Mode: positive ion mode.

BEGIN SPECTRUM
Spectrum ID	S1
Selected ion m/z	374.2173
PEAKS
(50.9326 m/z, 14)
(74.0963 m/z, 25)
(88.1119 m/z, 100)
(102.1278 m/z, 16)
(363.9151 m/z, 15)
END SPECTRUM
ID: Best ion formula, uncertain: C18H32NO7+. A better scan would help confirm this. Estimated probability 0.71. The spectrum may be mixed. Eluted at 1098 s. CE 30.
Fragment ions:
  102.1278 C6H16N+
  88.1119 C5H14N+
  74.0963 C4H12N+

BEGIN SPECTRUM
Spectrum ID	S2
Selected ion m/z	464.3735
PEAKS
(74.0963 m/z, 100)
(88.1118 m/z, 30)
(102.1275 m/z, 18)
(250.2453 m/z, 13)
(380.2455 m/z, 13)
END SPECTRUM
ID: Best ion formula, uncertain: C28H50NO4+. Estimated probability 0.66. The spectrum may be mixed. Eluted at 1099 s. CE 30.
Fragment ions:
  102.1275 C6H16N+
  88.1118 C5H14N+
  74.0963 C4H12N+

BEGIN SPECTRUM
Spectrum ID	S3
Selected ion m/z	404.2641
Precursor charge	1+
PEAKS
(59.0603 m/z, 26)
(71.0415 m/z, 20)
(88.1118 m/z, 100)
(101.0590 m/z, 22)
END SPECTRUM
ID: Best ion formula, uncertain: C20H38NO7+. A better scan would help confirm this. Estimated probability 0.84. Eluted at 1102 s. CE 30.
Fragment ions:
  101.0590 C5H9O2+
  88.1118 C5H14N+

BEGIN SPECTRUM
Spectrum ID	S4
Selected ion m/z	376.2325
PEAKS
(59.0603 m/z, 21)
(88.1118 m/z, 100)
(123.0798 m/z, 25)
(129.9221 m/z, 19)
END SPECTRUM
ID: Best ion formula, uncertain: C18H34NO7+. This ion alone may not settle the call. Estimated probability 0.50. Eluted at 1099 s. CE 30.
Fragment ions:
  123.0798 C8H11O+
  88.1118 C5H14N+

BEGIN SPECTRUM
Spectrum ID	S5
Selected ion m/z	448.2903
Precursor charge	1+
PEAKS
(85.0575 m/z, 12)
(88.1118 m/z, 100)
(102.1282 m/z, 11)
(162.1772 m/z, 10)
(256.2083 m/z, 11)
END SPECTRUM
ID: Fragments with one fitting formula: 88.1118 C5H14N+. Candidate ion formulas, none certain: C22H42NO8+ (score 0.31, explains 43%). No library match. Eluted at 1102 s. CE 30.

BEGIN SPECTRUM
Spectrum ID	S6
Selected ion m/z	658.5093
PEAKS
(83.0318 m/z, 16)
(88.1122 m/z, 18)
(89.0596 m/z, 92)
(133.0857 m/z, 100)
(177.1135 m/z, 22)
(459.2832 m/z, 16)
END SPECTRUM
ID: Ion C33H72NO11+, likely [M+NH4]+ of C33H68O11; structure open. Estimated probability 0.77. Eluted at 1099 s. CE 30.
Fragment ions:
  133.0857 C6H13O3+
  89.0596 C4H9O2+
Chance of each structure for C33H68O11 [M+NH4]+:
  C13-Alcohol-10-ethoxylate, CCCCCCCCCCCCCOCCOCCOCCOCCOCCOCCOCCOCCOCCOCCO 23%
  CCCCCCCCCCCC(C)OCCOCCOCCOCCOCCOCCOCCOCCOCCOCCO 20%
  CC(C)CCCCCCCCCCOCCOCCOCCOCCOCCOCCOCCOCCOCCOCCO 5%
  not listed 52%

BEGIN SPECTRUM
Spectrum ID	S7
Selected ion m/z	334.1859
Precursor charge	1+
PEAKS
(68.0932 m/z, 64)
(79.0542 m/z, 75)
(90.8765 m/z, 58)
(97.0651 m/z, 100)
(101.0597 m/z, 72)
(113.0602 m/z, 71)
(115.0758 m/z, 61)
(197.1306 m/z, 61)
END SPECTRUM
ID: Composition C15H28NO7+; not identified further. A better scan would help confirm this. Estimated probability 0.94. Eluted at 1100 s. CE 30.
Fragment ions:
  115.0758 C6H11O2+
  113.0602 C6H9O2+
  101.0597 C5H9O2+
  97.0651 C6H9O+
  79.0542 C6H7+

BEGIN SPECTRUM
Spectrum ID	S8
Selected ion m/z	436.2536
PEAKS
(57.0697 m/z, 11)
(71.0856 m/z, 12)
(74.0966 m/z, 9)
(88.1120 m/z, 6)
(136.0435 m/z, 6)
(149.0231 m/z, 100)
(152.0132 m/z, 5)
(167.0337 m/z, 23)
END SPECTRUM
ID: Fragments with one fitting formula: 88.1120 C5H14N+, 74.0966 C4H12N+, 71.0856 C5H11+, 57.0697 C4H9+. No formula scored well. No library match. The spectrum may be mixed. Eluted at 1101 s. CE 30.

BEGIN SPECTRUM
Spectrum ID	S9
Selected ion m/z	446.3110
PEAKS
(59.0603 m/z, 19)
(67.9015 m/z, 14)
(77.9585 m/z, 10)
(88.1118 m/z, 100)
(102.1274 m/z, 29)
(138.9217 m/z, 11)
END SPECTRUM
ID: Fragments with one fitting formula: 102.1274 C6H16N+, 88.1118 C5H14N+, 59.0603 C2H7N2+. No formula scored well. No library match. The spectrum may be mixed. Eluted at 1100 s. CE 30.

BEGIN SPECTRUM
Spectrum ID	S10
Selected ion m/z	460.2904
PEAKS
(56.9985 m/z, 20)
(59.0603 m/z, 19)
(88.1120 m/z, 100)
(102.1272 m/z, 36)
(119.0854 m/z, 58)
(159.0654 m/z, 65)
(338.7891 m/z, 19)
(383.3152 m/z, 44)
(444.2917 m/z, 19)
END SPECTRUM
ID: Fragments with one fitting formula: 119.0854 C9H11+, 102.1272 C6H16N+, 88.1120 C5H14N+, 59.0603 C2H7N2+. No formula scored well. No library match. The spectrum may be mixed. Eluted at 1099 s. CE 30.

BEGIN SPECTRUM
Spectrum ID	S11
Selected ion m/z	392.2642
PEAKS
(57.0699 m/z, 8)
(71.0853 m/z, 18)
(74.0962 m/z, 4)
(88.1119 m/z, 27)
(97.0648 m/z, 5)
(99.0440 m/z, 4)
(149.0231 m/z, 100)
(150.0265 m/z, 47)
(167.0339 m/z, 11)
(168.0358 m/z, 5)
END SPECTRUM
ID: Best ion formula, uncertain: C19H38NO7+. This ion alone may not settle the call. Estimated probability 0.69. The spectrum may be mixed. Eluted at 1097 s. CE 30.
Fragment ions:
  167.0339 C8H7O4+
  149.0231 C8H5O3+
  99.0440 C5H7O2+
  97.0648 C6H9O+
  88.1119 C5H14N+
  74.0962 C4H12N+
  71.0853 C5H11+
  57.0699 C4H9+

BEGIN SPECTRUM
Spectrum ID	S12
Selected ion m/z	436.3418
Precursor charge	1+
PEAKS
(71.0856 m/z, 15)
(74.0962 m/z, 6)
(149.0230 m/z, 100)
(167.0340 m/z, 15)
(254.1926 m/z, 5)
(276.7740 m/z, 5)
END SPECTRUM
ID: Ion C26H46NO4+, likely [M+NH4]+ of C26H42O4; structure open. Likely class: Benzene and substituted derivatives. Estimated probability 0.93. Eluted at 1101 s. CE 30.
Fragment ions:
  167.0340 C8H7O4+
  149.0230 C8H5O3+
  71.0856 C5H11+
Chance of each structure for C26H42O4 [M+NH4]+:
  Dinonyl phthalate, CCCCCCCCCOC(=O)c1ccccc1C(=O)OCCCCCCCCC 11%
  Octyl decyl phthalate, CCCCCCCCCCOC(=O)c1ccccc1C(=O)OCCCCCCCC 5%
  1-O-heptyl 2-O-undecyl benzene-1,2-dicarboxylate, CCCCCCCCCCCOC(=O)c1ccccc1C(=O)OCCCCCCC 4%
  bis(2-ethylheptyl) benzene-1,2-dicarboxylate, CCCCCC(CC)COC(=O)c1ccccc1C(=O)OCC(CC)CCCCC 3%
  not listed 77%

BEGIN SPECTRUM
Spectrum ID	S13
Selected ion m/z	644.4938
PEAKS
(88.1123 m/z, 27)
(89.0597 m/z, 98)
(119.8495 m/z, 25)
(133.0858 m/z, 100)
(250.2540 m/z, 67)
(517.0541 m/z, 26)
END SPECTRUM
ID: Best ion formula, uncertain: C32H70NO11+. A better scan would help confirm this. Estimated probability 0.89. The spectrum may be mixed. Eluted at 1101 s. CE 30.
Fragment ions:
  133.0858 C6H13O3+
  89.0597 C4H9O2+

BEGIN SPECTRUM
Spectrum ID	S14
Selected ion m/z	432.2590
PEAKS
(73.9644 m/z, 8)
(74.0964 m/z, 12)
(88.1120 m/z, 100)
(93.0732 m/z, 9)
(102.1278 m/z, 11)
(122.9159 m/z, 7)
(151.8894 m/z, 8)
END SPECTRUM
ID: Fragments with one fitting formula: 102.1278 C6H16N+, 88.1120 C5H14N+, 74.0964 C4H12N+. No formula scored well. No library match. The spectrum may be mixed. Eluted at 1099 s. CE 30.

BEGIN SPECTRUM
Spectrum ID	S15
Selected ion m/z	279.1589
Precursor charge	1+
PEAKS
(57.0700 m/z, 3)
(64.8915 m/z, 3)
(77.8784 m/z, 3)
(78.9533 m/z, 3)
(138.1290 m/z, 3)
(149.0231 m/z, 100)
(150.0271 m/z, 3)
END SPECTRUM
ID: Ion C16H23O4+, likely [M+H]+ of C16H22O4; structure open. Estimated probability 0.99. Eluted at 1102 s. CE 30.
Fragment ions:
  149.0231 C8H5O3+
Chance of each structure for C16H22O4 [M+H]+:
  Dibutyl phthalate, CCCCOC(=O)c1ccccc1C(=O)OCCCC 30%
  Diisobutyl phthalate, CC(C)COC(=O)c1ccccc1C(=O)OCC(C)C 9%
  not listed 61%

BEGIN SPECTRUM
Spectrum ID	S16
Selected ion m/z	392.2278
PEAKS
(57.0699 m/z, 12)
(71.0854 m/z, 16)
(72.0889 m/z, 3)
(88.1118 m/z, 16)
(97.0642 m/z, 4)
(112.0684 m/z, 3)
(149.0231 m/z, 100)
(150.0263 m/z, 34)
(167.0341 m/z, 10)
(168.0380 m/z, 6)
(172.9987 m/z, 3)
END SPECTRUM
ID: Best ion formula, uncertain: C18H34NO8+. This ion alone may not settle the call. Estimated probability 0.66. The spectrum may be mixed. Eluted at 1100 s. CE 30.
Fragment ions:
  167.0341 C8H7O4+
  149.0231 C8H5O3+
  97.0642 C6H9O+
  88.1118 C5H14N+
  71.0854 C5H11+
  57.0699 C4H9+

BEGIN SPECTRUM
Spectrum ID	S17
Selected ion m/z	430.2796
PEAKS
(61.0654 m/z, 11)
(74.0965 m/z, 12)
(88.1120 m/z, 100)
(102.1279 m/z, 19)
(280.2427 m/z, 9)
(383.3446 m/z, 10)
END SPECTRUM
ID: Fragments with one fitting formula: 102.1279 C6H16N+, 88.1120 C5H14N+, 74.0965 C4H12N+. No formula scored well. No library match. The spectrum may be mixed. Eluted at 1098 s. CE 30.

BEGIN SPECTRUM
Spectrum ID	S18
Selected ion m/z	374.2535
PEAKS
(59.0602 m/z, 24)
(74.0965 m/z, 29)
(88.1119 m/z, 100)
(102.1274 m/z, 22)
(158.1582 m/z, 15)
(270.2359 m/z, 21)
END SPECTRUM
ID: Best ion formula, uncertain: C19H36NO6+. A better scan would help confirm this. Estimated probability 0.83. The spectrum may be mixed. Eluted at 1099 s. CE 30.
Fragment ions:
  102.1274 C6H16N+
  88.1119 C5H14N+
  74.0965 C4H12N+

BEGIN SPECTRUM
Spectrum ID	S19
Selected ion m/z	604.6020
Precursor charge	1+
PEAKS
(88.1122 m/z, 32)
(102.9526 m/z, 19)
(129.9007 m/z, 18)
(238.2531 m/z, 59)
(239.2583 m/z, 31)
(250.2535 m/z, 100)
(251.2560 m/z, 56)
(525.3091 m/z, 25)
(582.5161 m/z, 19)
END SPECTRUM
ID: Best ion formula, uncertain: C40H78NO2+. Eluted at 1101 s. CE 30.

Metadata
Source: Caenorhabditis elegans
Acquired on: Thermo Orbitrap ID-X Tribrid
Sample metadata: time: day 1 adult; method: positive mode lipidomics, C18; material: whole worms (day 1 adults); medium: NGM plates with OP50, 51 mM NaCl; genotype: osm-8(dr170) mutant; sample source: C.Elegans tissue
Data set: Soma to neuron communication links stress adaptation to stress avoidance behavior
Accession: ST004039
